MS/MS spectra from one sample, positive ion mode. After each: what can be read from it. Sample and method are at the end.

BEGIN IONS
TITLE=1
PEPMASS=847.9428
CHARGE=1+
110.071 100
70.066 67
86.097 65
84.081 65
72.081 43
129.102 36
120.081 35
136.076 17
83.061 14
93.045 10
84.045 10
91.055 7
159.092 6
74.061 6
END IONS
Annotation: Fragments with one fitting formula: 159.092 C10H11N2+, 120.081 C8H10N+, 110.071 C5H8N3+, 93.045 C5H5N2+, 91.055 C7H7+, 86.097 C5H12N+, 84.081 C5H10N+, 84.045 C4H6NO+, 83.061 C4H7N2+, 74.061 C3H8NO+, 72.081 C4H10N+, 70.066 C4H8N+. Possible markers: 120.081 (phenylalanine immonium), 110.071 (histidine immonium), 86.097 (leucine or isoleucine immonium). Formula: undetermined. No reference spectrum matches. Observed at 2.7 min.

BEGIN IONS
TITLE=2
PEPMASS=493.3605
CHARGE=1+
250.177 100 C13H25NNaO2+
266.172 61 C13H25NNaO3+
477.077 2
491.094 2
END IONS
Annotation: Tentative composition C26H50N2NaO5+. This ion alone may not settle the call. Observed at 2.8 min.

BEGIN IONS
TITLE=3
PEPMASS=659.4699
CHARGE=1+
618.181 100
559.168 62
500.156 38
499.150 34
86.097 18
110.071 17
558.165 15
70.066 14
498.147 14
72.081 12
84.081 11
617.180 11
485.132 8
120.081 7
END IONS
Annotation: Fragments with one fitting formula: 120.081 C8H10N+, 110.071 C5H8N3+, 86.097 C5H12N+, 84.081 C5H10N+, 72.081 C4H10N+, 70.066 C4H8N+. Possible markers: 110.071 (histidine immonium). Formula: undetermined. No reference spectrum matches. Observed at 2.8 min.

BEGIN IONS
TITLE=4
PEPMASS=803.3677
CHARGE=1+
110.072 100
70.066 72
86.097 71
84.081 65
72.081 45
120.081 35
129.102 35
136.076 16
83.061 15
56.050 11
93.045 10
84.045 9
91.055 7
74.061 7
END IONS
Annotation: Fragments with one fitting formula: 120.081 C8H10N+, 110.072 C5H8N3+, 93.045 C5H5N2+, 91.055 C7H7+, 86.097 C5H12N+, 84.081 C5H10N+, 84.045 C4H6NO+, 83.061 C4H7N2+, 74.061 C3H8NO+, 72.081 C4H10N+, 70.066 C4H8N+, 56.050 C3H6N+. Possible markers: 120.081 (phenylalanine immonium), 110.072 (histidine immonium), 86.097 (leucine or isoleucine immonium). Formula: undetermined. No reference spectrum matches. Observed at 2.8 min.

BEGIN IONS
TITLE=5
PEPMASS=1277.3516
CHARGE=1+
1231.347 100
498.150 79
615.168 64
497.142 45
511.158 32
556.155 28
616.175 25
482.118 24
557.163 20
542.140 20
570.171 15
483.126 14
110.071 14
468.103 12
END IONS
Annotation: Fragments with one fitting formula: 110.071 C5H8N3+. Formula: undetermined. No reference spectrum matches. Observed at 2.8 min.

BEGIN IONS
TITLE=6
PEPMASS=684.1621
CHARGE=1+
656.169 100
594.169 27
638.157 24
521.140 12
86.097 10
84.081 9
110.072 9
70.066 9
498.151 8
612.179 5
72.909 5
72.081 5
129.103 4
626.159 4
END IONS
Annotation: Precursor loses CO to 656.169. Fragments with one fitting formula: 110.072 C5H8N3+, 86.097 C5H12N+, 84.081 C5H10N+, 70.066 C4H8N+. Formula: undetermined. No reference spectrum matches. Observed at 2.8 min.

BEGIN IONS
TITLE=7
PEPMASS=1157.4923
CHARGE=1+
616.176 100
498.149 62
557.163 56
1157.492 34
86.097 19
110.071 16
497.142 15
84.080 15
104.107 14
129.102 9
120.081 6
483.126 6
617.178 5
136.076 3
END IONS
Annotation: Fragments with one fitting formula: 120.081 C8H10N+, 110.071 C5H8N3+, 104.107 C5H14NO+, 86.097 C5H12N+, 84.080 C5H10N+. Possible markers: 110.071 (histidine immonium). Formula: undetermined. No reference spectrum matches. Observed at 2.8 min.

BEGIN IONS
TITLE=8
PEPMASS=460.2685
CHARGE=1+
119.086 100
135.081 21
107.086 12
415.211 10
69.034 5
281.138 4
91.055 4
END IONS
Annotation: Candidate ion formulas, none certain: C26H38NO6+ (100% of fragment height). If C26H38NO6+: fragments: 415.211 C24H31O6+, 281.138 C15H21O5+, 135.081 C9H11O+, 119.086 C9H11+, 107.086 C8H11+, 69.034 C4H5O+. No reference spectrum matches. Observed at 2.8 min.

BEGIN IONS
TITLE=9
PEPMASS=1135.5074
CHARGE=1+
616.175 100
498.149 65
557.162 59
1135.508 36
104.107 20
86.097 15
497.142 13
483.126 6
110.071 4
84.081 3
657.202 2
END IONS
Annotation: Fragments with one fitting formula: 104.107 C5H14NO+, 86.097 C5H12N+. Possible markers: 104.107 (choline). Formula: undetermined. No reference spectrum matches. Observed at 2.9 min.

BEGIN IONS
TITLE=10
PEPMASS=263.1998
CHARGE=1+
263.200 100 C17H27O2+ precursor
93.070 61 C7H9+
105.070 55 C8H9+
119.086 52 C9H11+
91.055 51 C7H7+
133.101 43 C10H13+
79.055 40 C6H7+
81.070 31 C6H9+
147.117 25 C11H15+
107.086 24 C8H11+
67.055 22 C5H7+
55.055 21 C4H7+
193.122 21 C12H17O2+
245.190 19 C17H25O+
END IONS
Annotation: Tentatively the lipid FA 17:3;O (C17H28O3, [M+H-H2O]+). Observed at 2.9 min.

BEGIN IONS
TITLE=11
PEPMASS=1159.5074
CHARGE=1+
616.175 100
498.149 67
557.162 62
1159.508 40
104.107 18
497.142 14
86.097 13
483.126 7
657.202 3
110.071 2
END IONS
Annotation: Fragments with one fitting formula: 104.107 C5H14NO+, 86.097 C5H12N+. Possible markers: 104.107 (choline). Formula: undetermined. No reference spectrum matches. Observed at 2.9 min.

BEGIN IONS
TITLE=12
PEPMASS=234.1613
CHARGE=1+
234.162 100 C12H25ClNO+ precursor
83.086 26 C6H11+
55.055 22 C4H7+
69.070 21 C5H9+
163.148 17
97.102 16 C7H13+
198.185 16 C12H24NO+
57.071 14 C4H9+
181.159 11
81.070 9 C6H9+
100.076 8 C5H10NO+
114.092 8 C6H12NO+
107.086 8 C8H11+
97.065 7 C6H9O+
END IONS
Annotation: Tentative composition C12H25ClNO+. Observed at 2.9 min.
Ranked candidates for C12H24ClNO [M+H]+: 12-chlorododecanamide, NC(=O)CCCCCCCCCCCCl (0.37); none of these (0.63)

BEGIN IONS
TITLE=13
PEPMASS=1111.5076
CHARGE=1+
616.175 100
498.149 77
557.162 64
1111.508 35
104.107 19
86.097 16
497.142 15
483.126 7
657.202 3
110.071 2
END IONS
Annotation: Fragments with one fitting formula: 104.107 C5H14NO+, 86.097 C5H12N+. Possible markers: 104.107 (choline). Formula: undetermined. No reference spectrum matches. Observed at 2.9 min.

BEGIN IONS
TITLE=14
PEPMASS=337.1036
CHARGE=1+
337.104 100 C18H18NaO5+ precursor
81.070 16 C6H9+
67.055 16 C5H7+
95.086 13 C7H11+
69.070 10 C5H9+
55.055 8 C4H7+
93.070 6 C7H9+
109.101 5 C8H13+
79.055 5 C6H7+
83.086 5 C6H11+
57.034 4 C3H5O+
91.055 4 C7H7+
107.086 3 C8H11+
105.070 3 C8H9+
END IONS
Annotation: Ion C18H18NaO5+, likely [M+Na]+ of C18H18O5; structure open. Observed at 2.9 min.

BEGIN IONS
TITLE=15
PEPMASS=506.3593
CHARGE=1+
104.107 100 C5H14NO+
506.361 33 C26H53NO6P+ precursor
86.097 28 C5H12N+
365.267 25
184.073 20 C5H15NO4P+
125.000 17 C2H6O4P+
60.081 11 C3H10N+
81.070 11 C6H9+
67.055 10 C5H7+
95.086 8 C7H11+
71.074 4
69.070 4
55.055 4
98.985 3
END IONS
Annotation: Probably LPC O-18:2, C26H52NO6P, as [M+H]+. Observed at 2.9 min.

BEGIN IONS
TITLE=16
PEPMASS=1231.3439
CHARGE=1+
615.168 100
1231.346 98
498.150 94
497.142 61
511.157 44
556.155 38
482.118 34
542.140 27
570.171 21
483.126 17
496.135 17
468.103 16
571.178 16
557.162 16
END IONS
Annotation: Formula: undetermined. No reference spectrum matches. Observed at 2.9 min.

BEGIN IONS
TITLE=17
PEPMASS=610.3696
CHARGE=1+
184.073 100 C5H15NO4P+
86.097 34 C5H12N+
125.000 21 C2H6O4P+
610.371 12 C29H57NO10P+ precursor
60.081 6 C3H10N+
71.074 3
98.984 3
104.107 3
END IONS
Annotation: Tentatively the lipid PC 21:1;O2 (C29H56NO10P, [M+H]+). Observed at 2.9 min.

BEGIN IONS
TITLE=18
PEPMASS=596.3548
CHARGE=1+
184.073 100 C5H15NO4P+
86.097 37 C5H12N+
125.000 23 C2H6O4P+
596.355 12 C28H55NO10P+ precursor
60.082 8 C3H10N+
71.074 3
104.107 3
98.985 3
END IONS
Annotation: Probably PC 20:1;O2, C28H54NO10P, as [M+H]+. Observed at 2.9 min.

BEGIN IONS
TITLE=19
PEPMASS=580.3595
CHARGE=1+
184.073 100 C5H15NO4P+
86.097 35 C5H12N+
125.000 22 C2H6O4P+
580.361 14 C28H55NO9P+ precursor
60.081 7 C3H10N+
71.074 3
98.985 3
104.107 2
END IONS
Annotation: Ion C28H55NO9P+, likely [M+H]+ of C28H54NO9P; structure open. Observed at 2.9 min.

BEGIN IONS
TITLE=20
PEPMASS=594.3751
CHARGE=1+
184.073 100 C5H15NO4P+
86.097 35 C5H12N+
125.000 21 C2H6O4P+
594.377 10 C29H57NO9P+ precursor
60.081 6 C3H10N+
98.984 3
71.074 3
104.107 3
453.320 3
END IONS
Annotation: Probably PC 21:1;O, C29H57NO9P, as [M]+. Observed at 2.9 min.

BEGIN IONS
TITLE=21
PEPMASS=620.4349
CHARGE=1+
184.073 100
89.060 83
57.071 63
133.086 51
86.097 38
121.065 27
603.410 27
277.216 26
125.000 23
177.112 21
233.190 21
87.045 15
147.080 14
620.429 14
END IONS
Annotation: Precursor loses NH3 to 603.410. Fragments with one fitting formula: 89.060 C4H9O2+, 87.045 C4H7O2+, 86.097 C5H12N+, 57.071 C4H9+. Possible markers: 89.060 (polyethylene glycol unit). Formula: undetermined. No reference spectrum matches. Observed at 3.0 min.

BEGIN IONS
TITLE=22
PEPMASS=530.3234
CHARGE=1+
389.307 100 C25H41O3+
104.107 61 C5H14NO+
471.284 37
67.055 29 C5H7+
91.055 25 C7H7+
81.070 22 C6H9+
103.039 22 C4H7O3+
93.070 21 C7H9+
79.055 21 C6H7+
86.097 18 C5H12N+
95.086 17 C7H11+
105.070 15 C8H9+
57.035 15
119.086 12 C9H11+
END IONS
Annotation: Tentatively the lipid LPE 22:4 (C27H48NO7P, [M+H]+). Observed at 3.0 min.

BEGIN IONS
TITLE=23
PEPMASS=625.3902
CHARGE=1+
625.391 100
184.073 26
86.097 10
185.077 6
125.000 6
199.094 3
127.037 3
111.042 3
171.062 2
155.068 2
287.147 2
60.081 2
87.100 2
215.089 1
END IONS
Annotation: Fragments with one fitting formula: 86.097 C5H12N+, 60.081 C3H10N+. Formula: undetermined. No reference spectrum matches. Observed at 3.0 min.

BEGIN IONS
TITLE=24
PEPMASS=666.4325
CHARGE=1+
184.073 100 C5H15NO4P+
86.097 28 C5H12N+
125.000 18 C2H6O4P+
666.434 7 C33H65NO10P+ precursor
60.081 5 C3H10N+
104.107 3
98.985 2
71.074 2
END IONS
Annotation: Tentatively the lipid PC 25:1;O2 (C33H64NO10P, [M+H]+). Observed at 3.0 min.

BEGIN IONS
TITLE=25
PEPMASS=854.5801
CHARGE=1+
89.060 100 C4H9O2+
133.086 66 C6H13O3+
71.086 36 C5H11+
87.045 34 C4H7O2+
177.112 26 C8H17O4+
291.232 24 C19H31O2+
86.097 23
110.072 22
85.102 20 C6H13+
70.066 18
184.073 17 C9H12O4+•
84.081 17
247.206 17 C17H27O+
121.065 14 C8H9O+
END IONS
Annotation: Tentative composition C43H84NO15+. Observed at 3.0 min.

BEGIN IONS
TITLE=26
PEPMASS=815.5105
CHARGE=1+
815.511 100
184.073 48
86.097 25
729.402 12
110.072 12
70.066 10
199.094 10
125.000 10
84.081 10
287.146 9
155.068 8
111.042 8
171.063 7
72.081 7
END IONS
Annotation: Fragments with one fitting formula: 110.072 C5H8N3+, 86.097 C5H12N+, 84.081 C5H10N+, 72.081 C4H10N+, 70.066 C4H8N+. Possible markers: 110.072 (histidine immonium), 84.081 (lysine or pipecolate immonium), 70.066 (proline immonium). Formula: undetermined. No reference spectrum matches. Observed at 3.0 min.

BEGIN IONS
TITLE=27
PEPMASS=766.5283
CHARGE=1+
89.060 100 C4H9O2+
133.086 67 C6H13O3+
71.086 38 C5H11+
87.045 29 C4H7O2+
291.232 26 C19H31O2+
177.112 26 C8H17O4+
57.071 21 C4H9+
85.102 21 C6H13+
121.065 18 C8H9O+
247.205 17 C17H27O+
131.070 12 C6H11O3+
86.097 12
110.071 12
91.055 10 C7H7+
END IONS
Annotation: Tentatively CCCCCCCCCc1ccc(OCCOCCOCCOCCOCCOCCOCCOCCOCCOCCOCCOCCO)cc1 or a related isomer (C39H72O13, [M+NH4]+). Observed at 3.0 min.
Ranked candidates for C39H72O13 [M+NH4]+: CCCCCCCCCc1ccc(OCCOCCOCCOCCOCCOCCOCCOCCOCCOCCOCCOCCO)cc1 (0.33); CCCCCCC(C)(C)c1ccc(OCCOCCOCCOCCOCCOCCOCCOCCOCCOCCOCCOCCO)cc1 (0.04); none of these (0.63)

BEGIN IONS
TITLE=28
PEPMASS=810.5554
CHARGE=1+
89.060 100 C4H9O2+
133.086 65 C6H13O3+
71.086 36 C5H11+
87.045 30 C4H7O2+
291.232 26 C19H31O2+
177.112 26 C8H17O4+
184.073 25 C9H12O4+•
86.097 25
85.102 20 C6H13+
57.071 19 C4H9+
110.071 19
70.066 17
247.205 16 C17H27O+
121.065 15 C8H9O+
END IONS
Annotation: Tentative composition C41H80NO14+. Observed at 3.0 min.

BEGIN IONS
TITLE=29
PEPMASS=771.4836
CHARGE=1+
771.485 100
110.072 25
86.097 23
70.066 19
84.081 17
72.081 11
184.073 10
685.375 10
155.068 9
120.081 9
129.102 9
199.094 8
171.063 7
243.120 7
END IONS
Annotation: Fragments with one fitting formula: 120.081 C8H10N+, 110.072 C5H8N3+, 86.097 C5H12N+, 84.081 C5H10N+, 72.081 C4H10N+, 70.066 C4H8N+. Possible markers: 120.081 (phenylalanine immonium), 110.072 (histidine immonium), 84.081 (lysine or pipecolate immonium). Formula: undetermined. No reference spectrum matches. Observed at 3.0 min.

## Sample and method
Organism or sample type: Golden Syrian hamster
MS platform: Q Exactive Plus
Study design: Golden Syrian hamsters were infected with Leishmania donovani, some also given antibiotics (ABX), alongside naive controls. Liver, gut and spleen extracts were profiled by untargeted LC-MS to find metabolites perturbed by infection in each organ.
This injection: treatment: antibiotics; method: C8 column, positive mode, Q Exactive Plus; health: uninfected; material: spleen
Project: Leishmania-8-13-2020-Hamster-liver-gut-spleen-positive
